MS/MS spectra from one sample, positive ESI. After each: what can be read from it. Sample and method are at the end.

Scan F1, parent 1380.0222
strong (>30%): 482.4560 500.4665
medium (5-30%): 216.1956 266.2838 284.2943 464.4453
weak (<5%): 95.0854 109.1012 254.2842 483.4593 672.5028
Probably HexCer 31:1;O4, C37H71NO10, as [2M+H]+. This ion alone may not settle the call. Estimated probability 0.72. RT 13.1 min.
Assigned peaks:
216.1956 = C12H26NO2+
266.2838 = C18H36N+
284.2943 = C18H38NO+
464.4453 = C30H58NO2+
482.4560 = C30H60NO3+
500.4665 = C30H62NO4+

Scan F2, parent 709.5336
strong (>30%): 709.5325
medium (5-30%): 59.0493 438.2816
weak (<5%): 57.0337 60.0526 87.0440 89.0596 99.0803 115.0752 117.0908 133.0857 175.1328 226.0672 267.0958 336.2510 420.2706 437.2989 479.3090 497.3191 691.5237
Ion C38H74N2NaO8+, likely [M+Na]+ of C38H74N2O8; structure open. This ion alone may not settle the call. Estimated probability 0.77. RT 13.7 min.
Assigned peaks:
57.0337 = C3H5O+
59.0493 = C3H7O+
87.0440 = C4H7O2+
99.0803 = C6H11O+
115.0752 = C6H11O2+
117.0908 = C6H13O2+
175.1328 = C9H19O3+
226.0672 = C8H13NNaO5+
336.2510 = C18H35NNaO3+
420.2706 = C22H39NNaO5+
437.2989 = C22H42N2NaO5+
438.2816 = C22H41NNaO6+
479.3090 = C24H44N2NaO6+
497.3191 = C24H46N2NaO7+
691.5237 = C38H72N2NaO7+ (H2O lost)
709.5325 = C38H74N2NaO8+ precursor

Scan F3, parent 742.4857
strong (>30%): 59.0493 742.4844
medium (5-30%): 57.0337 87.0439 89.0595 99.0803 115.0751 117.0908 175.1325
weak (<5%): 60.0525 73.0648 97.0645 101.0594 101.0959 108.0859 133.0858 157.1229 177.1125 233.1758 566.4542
Tentatively Alpha-Galactouronosylceramide II, CCCCCCCCCCCCCCCC(O)C(COC1OC(C(=O)O)C(O)C(O)C1O)NC(=O)C(O)CCCCCCCCCCCC or a related isomer (C38H73NO10, [M+K]+). Class: Sphingolipids. This ion alone may not settle the call. Estimated probability 0.55. RT 13.9 min.
Assigned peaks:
57.0337 = C3H5O+
59.0493 = C3H7O+
87.0439 = C4H7O2+
99.0803 = C6H11O+
115.0751 = C6H11O2+
117.0908 = C6H13O2+
175.1325 = C9H19O3+
742.4844 = C38H73KNO10+ precursor

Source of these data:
Source given for the study: environmental samples
Sample: material: algae extract; extract: PPL solid-phase extraction; method: laboratory 16
Project: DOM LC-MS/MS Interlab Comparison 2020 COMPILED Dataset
